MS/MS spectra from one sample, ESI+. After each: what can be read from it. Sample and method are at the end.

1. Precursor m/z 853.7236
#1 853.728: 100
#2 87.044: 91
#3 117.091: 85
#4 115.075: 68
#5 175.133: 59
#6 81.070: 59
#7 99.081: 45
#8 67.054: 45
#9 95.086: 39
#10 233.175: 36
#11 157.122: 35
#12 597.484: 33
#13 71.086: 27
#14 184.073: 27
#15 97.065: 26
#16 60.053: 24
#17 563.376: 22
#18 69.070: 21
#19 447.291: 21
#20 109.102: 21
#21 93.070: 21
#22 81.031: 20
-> Tentatively the lipid HexCer 44:3;O2 (C50H93NO8, [M+NH4]+). Observed at 305 s.
Peak formulas, by exact mass: 853.728 C50H97N2O8+ (precursor); 597.484 C34H65N2O6+; 447.291 C30H39O3+; 233.175 C12H25O4+; 184.073 C9H12O4+•; 175.133 C9H19O3+; 157.122 C9H17O2+; 117.091 C6H13O2+; 115.075 C6H11O2+; 109.102 C8H13+; 99.081 C6H11O+; 97.065 C6H9O+; 95.086 C7H11+; 93.070 C7H9+; 87.044 C4H7O2+; 81.070 C6H9+; 71.086 C5H11+; 69.070 C5H9+; 67.054 C5H7+

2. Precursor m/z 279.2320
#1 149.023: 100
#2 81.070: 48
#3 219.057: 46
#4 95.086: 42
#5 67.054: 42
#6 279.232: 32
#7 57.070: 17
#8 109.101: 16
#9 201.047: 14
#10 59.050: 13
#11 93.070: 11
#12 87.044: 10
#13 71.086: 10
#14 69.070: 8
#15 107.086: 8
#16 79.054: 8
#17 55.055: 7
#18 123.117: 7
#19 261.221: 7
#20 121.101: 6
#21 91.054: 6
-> The ion is C18H31O2+. Observed at 307 s.
Peak formulas, by exact mass: 279.232 C18H31O2+ (precursor); 261.221 C18H29O+ loss of H2O; 123.117 C9H15+; 121.101 C9H13+; 109.101 C8H13+; 107.086 C8H11+; 95.086 C7H11+; 93.070 C7H9+; 91.054 C7H7+; 87.044 C4H7O2+; 81.070 C6H9+; 79.054 C6H7+; 71.086 C5H11+; 69.070 C5H9+; 67.054 C5H7+; 59.050 C3H7O+; 57.070 C4H9+; 55.055 C4H7+

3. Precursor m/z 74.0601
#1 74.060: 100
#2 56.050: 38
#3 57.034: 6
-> Tentatively Aminoacetone, CC(=O)CN (C3H7NO, [M+H]+). Observed at 307 s.
Ranked candidates for C3H7NO [M+H]+: 52% Aminoacetone, CC(=O)CN; 48% other
Peak formulas, by exact mass: 74.060 C3H8NO+ (precursor); 57.034 C3H5O+ loss of NH3; 56.050 C3H6N+ loss of H2O

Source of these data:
Sample origin: Mus musculus
Mass spectrometer: Q Exactive
Preparation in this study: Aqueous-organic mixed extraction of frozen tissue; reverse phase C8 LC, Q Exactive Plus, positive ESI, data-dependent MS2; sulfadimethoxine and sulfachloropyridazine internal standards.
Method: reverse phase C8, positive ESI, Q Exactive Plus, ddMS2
Time: 12 days post infection
Material: colon contents
Treatment: Trypanosoma cruzi infection
Data set: Mice GIMap Large-Intestine Positive
